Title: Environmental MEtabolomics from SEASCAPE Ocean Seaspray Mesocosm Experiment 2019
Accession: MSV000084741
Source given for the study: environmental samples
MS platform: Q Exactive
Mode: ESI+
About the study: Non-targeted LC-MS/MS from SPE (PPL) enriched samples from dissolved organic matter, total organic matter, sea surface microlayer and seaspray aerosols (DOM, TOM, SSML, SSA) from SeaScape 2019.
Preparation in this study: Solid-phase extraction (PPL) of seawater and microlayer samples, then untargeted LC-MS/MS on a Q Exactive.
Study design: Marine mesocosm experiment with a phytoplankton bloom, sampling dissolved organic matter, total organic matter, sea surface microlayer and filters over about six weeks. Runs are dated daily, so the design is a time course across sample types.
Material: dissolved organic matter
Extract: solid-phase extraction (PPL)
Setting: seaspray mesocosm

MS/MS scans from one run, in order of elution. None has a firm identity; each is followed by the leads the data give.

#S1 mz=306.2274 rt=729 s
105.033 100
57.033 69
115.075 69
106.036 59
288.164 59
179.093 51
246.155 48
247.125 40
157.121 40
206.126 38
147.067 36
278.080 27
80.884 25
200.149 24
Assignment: Fragments with one fitting formula: 115.075 C6H11O2+, 57.033 C3H5O+. Formula candidates: C15H32NO5+ (score 0.09, explains 26%). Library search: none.

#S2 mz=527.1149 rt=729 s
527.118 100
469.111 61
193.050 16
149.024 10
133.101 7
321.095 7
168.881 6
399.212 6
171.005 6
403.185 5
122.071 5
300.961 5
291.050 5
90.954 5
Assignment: Fragments with one fitting formula: 133.101 C10H13+, 122.071 C6H8N3+. No confident formula. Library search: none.

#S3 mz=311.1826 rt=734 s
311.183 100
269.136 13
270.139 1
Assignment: Precursor loses C3H6 to 269.136. Ion formula probably C15H28NaO5+.

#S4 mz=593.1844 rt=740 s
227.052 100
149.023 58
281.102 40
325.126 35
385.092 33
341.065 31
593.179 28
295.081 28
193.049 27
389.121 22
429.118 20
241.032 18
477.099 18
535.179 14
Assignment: Ion formula probably C26H34NaO14+. A better scan would help confirm this.

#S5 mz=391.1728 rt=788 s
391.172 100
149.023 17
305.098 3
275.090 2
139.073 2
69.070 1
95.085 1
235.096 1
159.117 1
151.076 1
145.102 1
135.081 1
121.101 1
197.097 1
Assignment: Ion formula probably C19H28NaO7+.

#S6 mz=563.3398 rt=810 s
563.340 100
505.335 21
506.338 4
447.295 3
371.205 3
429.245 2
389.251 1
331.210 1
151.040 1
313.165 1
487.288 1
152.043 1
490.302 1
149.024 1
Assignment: Fragments: 447.295 C23H43O8+, 429.245 C20H38NaO8+, 389.251 C18H38NaO7+, 371.205 C17H32NaO7+. Ion C26H52NaO11+, likely [M+Na]+ of C26H52O11; structure open.
Chance of each structure for C26H52O11 [M+Na]+: 9% CC(O)COC(C)COC(C)COC(C)COC(C)COC(C)COC(C)COC(C)COCC(=O)O (in silico) | 6% CC(CO)OCC(C)OCC(C)OCC(C)OCC(C)OCC(C)OCC(C)OCC(C)OCC(=O)O (in silico) | 85% not listed

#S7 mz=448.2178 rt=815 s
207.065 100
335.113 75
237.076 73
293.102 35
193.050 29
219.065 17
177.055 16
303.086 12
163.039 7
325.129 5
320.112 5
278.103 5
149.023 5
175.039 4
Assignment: Fragment formulas: 335.113 C17H19O7+, 237.076 C12H13O5+, 207.065 C11H11O4+, 193.050 C10H9O4+. Ion formula probably C20H34NO10+.

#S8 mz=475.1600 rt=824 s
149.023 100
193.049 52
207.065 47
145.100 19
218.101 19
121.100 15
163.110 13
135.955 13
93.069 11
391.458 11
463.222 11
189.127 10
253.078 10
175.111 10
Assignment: Ion formula probably C24H27O10+.

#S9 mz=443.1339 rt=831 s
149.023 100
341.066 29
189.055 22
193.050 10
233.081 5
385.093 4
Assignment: Peaks explained: 341.066 C18H13O7+, 189.055 C11H9O3+, 149.023 C8H5O3+. Ion formula probably C23H23O9+.

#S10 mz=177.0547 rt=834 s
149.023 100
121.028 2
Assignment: Precursor loses C2H4 to 149.023. Tentatively Monoethyl phthalate, CCOC(=O)c1ccccc1C(=O)O (C10H10O4, [M+H-H2O]+).
Chance of each structure for C10H10O4 [M+H-H2O]+: 63% Monoethyl phthalate, CCOC(=O)c1ccccc1C(=O)O | 37% not listed

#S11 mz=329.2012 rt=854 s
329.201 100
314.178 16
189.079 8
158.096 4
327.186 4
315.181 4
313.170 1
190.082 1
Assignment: Peaks explained: 313.170 C22H21N2+, 158.096 C11H12N+. Ion formula probably C23H25N2+.

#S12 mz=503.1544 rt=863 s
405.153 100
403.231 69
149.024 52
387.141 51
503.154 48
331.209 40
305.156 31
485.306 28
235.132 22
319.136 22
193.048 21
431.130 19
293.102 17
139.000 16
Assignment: Composition C25H27O11+; not identified further. A better scan would help confirm this.

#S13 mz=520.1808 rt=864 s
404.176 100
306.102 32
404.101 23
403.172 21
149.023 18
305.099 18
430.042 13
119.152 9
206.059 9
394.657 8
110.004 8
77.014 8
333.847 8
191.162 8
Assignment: Ion formula probably C25H30NO11+. This ion alone may not settle the call.

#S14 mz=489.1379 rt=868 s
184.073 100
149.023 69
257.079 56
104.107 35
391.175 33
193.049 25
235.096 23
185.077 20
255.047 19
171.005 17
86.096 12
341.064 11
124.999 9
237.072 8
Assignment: Fragments with one fitting formula: 104.107 C5H14NO+, 86.096 C5H12N+. No confident formula. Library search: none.

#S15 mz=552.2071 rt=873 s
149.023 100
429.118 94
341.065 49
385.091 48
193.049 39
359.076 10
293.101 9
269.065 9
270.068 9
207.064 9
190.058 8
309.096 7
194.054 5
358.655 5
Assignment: Peaks explained: 359.076 C18H15O8+, 193.049 C10H9O4+, 149.023 C8H5O3+. Ion C26H34NO12+, likely [M+NH4]+ of C26H30O12; structure open. Some main peaks are unassigned, so the spectrum may be mixed.

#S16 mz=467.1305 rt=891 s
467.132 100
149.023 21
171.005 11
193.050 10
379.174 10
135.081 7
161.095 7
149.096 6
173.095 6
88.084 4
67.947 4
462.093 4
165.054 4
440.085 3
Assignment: Ion formula probably C23H24NaO9+. A better scan would help confirm this.

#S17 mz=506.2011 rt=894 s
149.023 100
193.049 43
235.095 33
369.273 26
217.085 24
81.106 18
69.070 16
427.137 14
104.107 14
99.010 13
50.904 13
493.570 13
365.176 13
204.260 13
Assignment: Ion formula probably C25H32NO10+. This ion alone may not settle the call.

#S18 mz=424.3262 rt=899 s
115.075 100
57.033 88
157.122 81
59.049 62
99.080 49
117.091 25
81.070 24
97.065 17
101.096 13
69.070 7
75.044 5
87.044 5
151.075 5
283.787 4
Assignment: Peaks explained: 157.122 C9H17O2+, 115.075 C6H11O2+, 57.033 C3H5O+. Tentatively C=CCOCC(C)OCC(C)OCC(C)OCC(C)OCC(C)OCC(C)O (C21H42O7, [M+NH4]+). Likely class: Organooxygen compounds.
Chance of each structure for C21H42O7 [M+NH4]+: 61% C=CCOCC(C)OCC(C)OCC(C)OCC(C)OCC(C)OCC(C)O | 3% C=CCOC(C)COC(C)COC(C)COC(C)COC(C)COC(C)CO (in silico) | 36% not listed

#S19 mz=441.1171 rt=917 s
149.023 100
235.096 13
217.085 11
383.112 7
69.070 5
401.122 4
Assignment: Main product ions: 235.096 C13H15O4+, 217.085 C13H13O3+, 149.023 C8H5O3+. Ion formula probably C23H21O9+.

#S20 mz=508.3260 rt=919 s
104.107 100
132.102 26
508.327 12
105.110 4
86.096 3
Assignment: Likely CCC=CCC=CCC=CCC=CCC=CCC(=O)OCC(O)COC(OCC[N+](C)(C)C)C(=O)[O-] or a close isomer (C28H45NO7, [M+H]+).
Chance of each structure for C28H45NO7 [M+H]+: 71% CCC=CCC=CCC=CCC=CCC=CCC(=O)OCC(O)COC(OCC[N+](C)(C)C)C(=O)[O-] | 29% not listed

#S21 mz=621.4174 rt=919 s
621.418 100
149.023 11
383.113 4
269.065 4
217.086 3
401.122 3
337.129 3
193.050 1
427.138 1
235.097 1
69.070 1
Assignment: Tentatively PPG (10), CC(O)COC(C)COC(C)COC(C)COC(C)COC(C)COC(C)COC(C)COC(C)COC(C)CO or a related isomer (C30H62O11, [M+Na]+). This ion alone may not settle the call.

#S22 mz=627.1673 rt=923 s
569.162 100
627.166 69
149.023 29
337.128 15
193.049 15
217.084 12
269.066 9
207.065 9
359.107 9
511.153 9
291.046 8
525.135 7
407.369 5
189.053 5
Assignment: Main product ions: 569.162 C27H30NaO12+, 337.128 C17H21O7+, 193.049 C10H9O4+, 149.023 C8H5O3+. Ion C29H32NaO14+, likely [M+Na]+ of C29H32O14; structure open.

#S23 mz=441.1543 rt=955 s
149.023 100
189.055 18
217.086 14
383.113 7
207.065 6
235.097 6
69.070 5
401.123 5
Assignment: Fragment formulas: 217.086 C13H13O3+, 189.055 C11H9O3+, 149.023 C8H5O3+. Tentatively pharacine, O=C1OCCCCOC(=O)c2ccc(cc2)C(=O)OCCCCOC(=O)c2ccc1cc2 or a related isomer (C24H24O8, [M+H]+). Likely class: Benzene and substituted derivatives.

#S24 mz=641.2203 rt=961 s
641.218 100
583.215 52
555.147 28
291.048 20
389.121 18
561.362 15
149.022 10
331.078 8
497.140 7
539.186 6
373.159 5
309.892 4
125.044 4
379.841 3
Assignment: Peaks explained: 497.140 C24H26NaO10+, 389.121 C18H22NaO8+, 373.159 C28H21O+, 331.078 C15H16NaO7+, 291.048 C12H12NaO7+, 125.044 C3H9O5+. Ion C31H38NaO13+, likely [M+Na]+ of C31H38O13; structure open.

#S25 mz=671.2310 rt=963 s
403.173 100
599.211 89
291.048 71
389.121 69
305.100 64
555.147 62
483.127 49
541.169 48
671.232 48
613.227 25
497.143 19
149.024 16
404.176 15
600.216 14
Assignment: Fragments: 555.147 C26H28NaO12+, 305.100 C14H18NaO6+, 291.048 C12H12NaO7+, 149.024 C8H5O3+. Ion C32H40NaO14+, likely [M+Na]+ of C32H40O14; structure open.

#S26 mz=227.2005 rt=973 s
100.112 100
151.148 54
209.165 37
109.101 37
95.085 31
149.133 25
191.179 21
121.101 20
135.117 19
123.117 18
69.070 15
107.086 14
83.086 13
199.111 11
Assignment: Precursor loses 2 H2O to 191.179. Main product ions: 151.148 C11H19+, 149.133 C11H17+, 109.101 C8H13+, 95.085 C7H11+. Ion C14H27O2+, likely [M+H]+ of C14H26O2; structure open.

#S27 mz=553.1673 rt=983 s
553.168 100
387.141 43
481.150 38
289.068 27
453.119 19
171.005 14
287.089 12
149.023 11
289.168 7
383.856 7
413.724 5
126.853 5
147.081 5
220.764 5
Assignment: Main product ions: 481.150 C26H25O9+, 387.141 C19H24NaO7+. Ion C27H30NaO11+, likely [M+Na]+ of C27H30O11; structure open.

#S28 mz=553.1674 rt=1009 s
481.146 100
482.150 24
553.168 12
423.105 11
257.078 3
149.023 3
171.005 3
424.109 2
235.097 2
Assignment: Fragments: 481.146 C24H26NaO9+, 423.105 C21H20NaO8+. Ion C27H30NaO11+, likely [M+Na]+ of C27H30O11; structure open.

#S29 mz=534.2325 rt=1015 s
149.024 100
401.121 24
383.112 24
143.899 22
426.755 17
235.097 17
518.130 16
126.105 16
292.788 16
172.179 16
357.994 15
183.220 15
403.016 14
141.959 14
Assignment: Composition C27H36NO10+; not identified further. This ion alone may not settle the call.
